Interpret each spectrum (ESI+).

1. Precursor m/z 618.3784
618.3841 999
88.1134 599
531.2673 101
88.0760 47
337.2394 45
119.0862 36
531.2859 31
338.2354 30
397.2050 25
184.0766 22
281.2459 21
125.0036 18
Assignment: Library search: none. No formula scored well. Low-mass fragments fit 119.0862 C9H11+, 88.0760 C4H10NO+. Observed at 2.9 min.

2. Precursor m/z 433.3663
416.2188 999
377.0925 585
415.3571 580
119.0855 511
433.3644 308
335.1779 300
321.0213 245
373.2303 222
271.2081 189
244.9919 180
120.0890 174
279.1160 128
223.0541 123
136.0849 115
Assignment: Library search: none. No formula scored well. Mass differences fit H2O to 415.3571. Low-mass fragments fit 119.0855 C9H11+. Observed at 3.0 min.

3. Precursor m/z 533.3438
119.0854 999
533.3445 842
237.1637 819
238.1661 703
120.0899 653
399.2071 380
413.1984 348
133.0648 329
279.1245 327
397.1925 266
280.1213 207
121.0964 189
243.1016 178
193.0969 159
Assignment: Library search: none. No formula scored well. Low-mass fragments fit 121.0964 C4H13N2O2+, 119.0854 C9H11+. Observed at 3.0 min.

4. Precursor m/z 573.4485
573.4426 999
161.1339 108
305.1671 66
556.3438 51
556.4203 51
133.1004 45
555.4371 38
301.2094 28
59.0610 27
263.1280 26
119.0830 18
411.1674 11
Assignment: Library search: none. No formula scored well. Mass differences fit NH3 to 556.4203, H2O to 555.4371. Low-mass fragments fit 59.0610 C2H7N2+. Observed at 3.0 min.

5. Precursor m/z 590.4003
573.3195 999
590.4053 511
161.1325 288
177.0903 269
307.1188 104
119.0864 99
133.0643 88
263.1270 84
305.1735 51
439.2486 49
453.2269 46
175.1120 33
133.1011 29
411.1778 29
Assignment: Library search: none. No formula scored well. Low-mass fragments fit 161.1325 C12H17+, 119.0864 C9H11+. Observed at 3.3 min.

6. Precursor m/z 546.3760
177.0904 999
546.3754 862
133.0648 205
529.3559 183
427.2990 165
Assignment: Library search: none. Ranked ion formulas (unconfirmed): C32H52NO6+ (100% of fragment height). Observed at 3.5 min.

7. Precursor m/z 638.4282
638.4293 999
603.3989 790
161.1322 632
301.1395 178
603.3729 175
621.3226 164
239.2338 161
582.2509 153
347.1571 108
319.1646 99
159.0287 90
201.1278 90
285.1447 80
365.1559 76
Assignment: Best ion formula, uncertain: C35H60NO9+. A better scan would help confirm this. Observed at 3.6 min.

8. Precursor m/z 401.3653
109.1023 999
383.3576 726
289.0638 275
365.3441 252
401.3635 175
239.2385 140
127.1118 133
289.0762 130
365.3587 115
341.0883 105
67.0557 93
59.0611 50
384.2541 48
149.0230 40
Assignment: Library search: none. No formula scored well. Mass differences fit H2O to 383.3576, 2 H2O to 365.3441. Low-mass fragments fit 109.1023 C8H13+, 59.0611 C2H7N2+. Observed at 3.7 min.

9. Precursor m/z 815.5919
457.2834 999
815.5948 865 precursor
755.5754 356
323.2260 153
663.5228 128
681.5336 114
341.2356 73
647.2609 56
397.2559 50
457.3587 50 C25H50N2O3P+
455.8596 47
475.2916 45
413.2638 45
415.2716 40
Assignment: Best ion formula, uncertain: C44H84N2O9P+. A better scan would help confirm this. Observed at 3.7 min.

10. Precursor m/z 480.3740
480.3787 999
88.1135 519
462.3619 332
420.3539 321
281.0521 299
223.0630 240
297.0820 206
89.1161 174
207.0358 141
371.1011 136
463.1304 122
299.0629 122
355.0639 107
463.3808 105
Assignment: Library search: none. No formula scored well. Mass differences fit H2O to 462.3619, C2H4O2 to 420.3539. Observed at 4.2 min.

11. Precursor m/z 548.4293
531.4025 999 C33H55O5+ loss of NH3
265.1060 499 C14H17O5+
431.3896 287 C29H51O2+
548.4234 156
165.0916 154 C10H13O2+
468.3820 123 C31H50NO2+ loss of C2H8O3
513.4073 109
119.0831 40
489.2400 28
153.0998 26
149.0963 24
111.1112 22
Assignment: Likely vitamin e succinate, Cc1c(C)c2c(c(C)c1OC(=O)CCC(=O)O)CCC(C)(CCCC(C)CCCC(C)CCCC(C)C)O2 or a close isomer (C33H54O5, [M+NH4]+). Class: Prenol lipids. Observed at 4.6 min.
Ranked candidates for C33H54O5 [M+NH4]+: vitamin e succinate, Cc1c(C)c2c(c(C)c1OC(=O)CCC(=O)O)CCC(C)(CCCC(C)CCCC(C)CCCC(C)C)O2, p=0.89 | something else, p=0.11

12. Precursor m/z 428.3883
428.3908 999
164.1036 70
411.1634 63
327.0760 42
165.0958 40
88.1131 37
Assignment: Best ion formula, uncertain: C29H50NO+. Another ion of the same compound would help confirm this. Observed at 5.1 min.

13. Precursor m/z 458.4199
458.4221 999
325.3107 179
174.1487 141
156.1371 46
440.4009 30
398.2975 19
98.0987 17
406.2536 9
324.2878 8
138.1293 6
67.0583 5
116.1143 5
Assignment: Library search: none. Ranked ion formulas (unconfirmed): C27H56NO4+ (43% of fragment height). Observed at 5.1 min.

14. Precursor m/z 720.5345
720.5334 999 precursor
500.4831 121
518.4921 83
690.9976 70
680.4383 48
184.0744 31
703.4475 28
280.2656 20 C18H34NO+
461.7886 20
219.1770 19
654.4201 18
718.2248 14
185.0750 11
262.2535 8 C18H32N+
Assignment: A weak lead: HexCer 34:2;O2, C40H75NO8, [M+Na]+. A better scan would help confirm this. Observed at 5.3 min.

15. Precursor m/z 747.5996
747.5975 999 precursor
184.0719 510 C9H12O4+•
689.5543 158 C38H78N2O6P+ loss of C3H6O
729.5831 59
741.5662 55
730.5403 36
469.3674 19
742.5369 18
729.5972 18
301.0759 15
124.9970 12
Assignment: A weak lead: SM 36:1;O3, C41H83N2O7P, [M+H]+. A better scan would help confirm this. Observed at 5.6 min.

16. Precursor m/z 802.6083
744.5558 999 C41H79NO8P+ loss of C2H6N2
219.1742 832 C15H23O+
184.0743 601 C5H15NO4P+
619.4733 454 C34H68O7P+
220.1773 351
743.4568 281
781.5604 228
785.5340 198
502.3215 77 C21H49N3O8P+
597.4819 72
780.5563 67
784.5386 51
185.0736 46
603.5305 44
Assignment: Best ion formula, uncertain: C43H85N3O8P+. Another ion of the same compound would help confirm this. Observed at 6.0 min.

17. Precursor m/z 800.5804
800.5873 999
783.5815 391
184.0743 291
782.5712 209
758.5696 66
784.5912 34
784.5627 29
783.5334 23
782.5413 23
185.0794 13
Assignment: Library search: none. No formula scored well. Mass differences fit H2O to 782.5712, C2H2O to 758.5696. Observed at 6.2 min.

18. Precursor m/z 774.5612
385.2722 999
390.2756 454 C20H41NO4P+
633.5208 303 C36H74O6P+
184.0733 182 C5H15NO4P+
761.5839 66
508.2834 66
760.5861 65
770.5950 56
769.5925 52
756.5363 45
768.5850 41
185.0755 39
762.5882 38
292.3015 25
Assignment: A weak lead: PS O-36:2, C42H80NO9P, [M+H]+. Observed at 6.7 min.

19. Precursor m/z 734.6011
734.6033 999 precursor
184.0736 337 C5H15NO4P+
385.0252 14
356.9828 9
124.9999 8
Assignment: Likely formula C41H84NO7P ([M+H]+, ion C41H85NO7P+). Class: Glycerophospholipids. Observed at 7.3 min.

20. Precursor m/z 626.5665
591.5269 999
327.2883 589 C20H39O3+
339.2883 575 C21H39O3+
608.5884 98
299.0599 23
Assignment: The ion is C38H76NO5+. Class: Glycerolipids. Observed at 8.2 min.

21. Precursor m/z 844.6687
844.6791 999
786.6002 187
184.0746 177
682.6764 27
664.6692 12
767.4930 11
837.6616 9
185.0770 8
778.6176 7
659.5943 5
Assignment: A weak lead: PC 40:2, C48H92NO8P, [M+H]+. The selected precursor is its M+2 isotope peak. Observed at 8.3 min.

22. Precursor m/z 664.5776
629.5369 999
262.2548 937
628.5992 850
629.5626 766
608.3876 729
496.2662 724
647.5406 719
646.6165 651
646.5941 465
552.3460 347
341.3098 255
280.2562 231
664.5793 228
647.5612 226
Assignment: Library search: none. No formula scored well. Mass differences fit HCl to 628.5992. Observed at 8.4 min.

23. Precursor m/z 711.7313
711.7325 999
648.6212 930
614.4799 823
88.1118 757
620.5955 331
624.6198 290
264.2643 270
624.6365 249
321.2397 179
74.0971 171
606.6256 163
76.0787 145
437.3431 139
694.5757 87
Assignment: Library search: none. No formula scored well. Low-mass fragments fit 88.1118 C5H14N+, 74.0971 C4H12N+. Observed at 8.7 min.

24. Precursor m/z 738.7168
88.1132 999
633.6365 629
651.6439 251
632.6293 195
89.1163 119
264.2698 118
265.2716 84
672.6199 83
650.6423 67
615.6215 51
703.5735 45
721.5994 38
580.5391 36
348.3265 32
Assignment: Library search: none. Ranked ion formulas (unconfirmed): C50H92NO2+ (58% of fragment height). Low-mass fragments fit 88.1132 C5H14N+. Observed at 9.0 min.

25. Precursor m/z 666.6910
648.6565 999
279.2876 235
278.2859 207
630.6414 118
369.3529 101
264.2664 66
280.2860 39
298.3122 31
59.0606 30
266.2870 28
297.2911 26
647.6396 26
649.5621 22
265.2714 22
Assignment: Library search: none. Ranked ion formulas (unconfirmed): C47H88N+ (39% of fragment height). Observed at 9.0 min.

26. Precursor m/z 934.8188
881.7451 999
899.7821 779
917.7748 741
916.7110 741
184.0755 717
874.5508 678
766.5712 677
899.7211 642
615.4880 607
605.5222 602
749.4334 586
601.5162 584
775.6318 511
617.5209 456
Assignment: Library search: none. No formula scored well. Mass differences fit H2O + NH3 to 899.7821. Observed at 9.2 min.

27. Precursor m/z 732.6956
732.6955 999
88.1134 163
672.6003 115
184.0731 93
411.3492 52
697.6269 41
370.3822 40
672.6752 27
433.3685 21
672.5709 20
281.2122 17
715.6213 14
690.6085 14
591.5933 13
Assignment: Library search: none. No formula scored well. Mass differences fit C2H4O2 to 672.6752. Low-mass fragments fit 88.1134 C5H14N+. Observed at 9.3 min.

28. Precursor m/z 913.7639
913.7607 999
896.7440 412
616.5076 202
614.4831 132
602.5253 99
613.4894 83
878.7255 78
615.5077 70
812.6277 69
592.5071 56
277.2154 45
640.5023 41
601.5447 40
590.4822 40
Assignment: Best ion formula, uncertain: C57H102NO7+. The selected precursor is its M+1 isotope peak. Observed at 9.3 min.

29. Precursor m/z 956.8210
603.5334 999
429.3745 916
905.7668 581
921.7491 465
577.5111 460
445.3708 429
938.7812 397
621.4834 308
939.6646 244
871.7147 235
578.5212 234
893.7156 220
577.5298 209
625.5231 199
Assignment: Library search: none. No formula scored well. Observed at 9.3 min.

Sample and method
Species: Homo sapiens
Run details: time: visit 1; clinical group: metabolic syndrome; material: plasma
Study: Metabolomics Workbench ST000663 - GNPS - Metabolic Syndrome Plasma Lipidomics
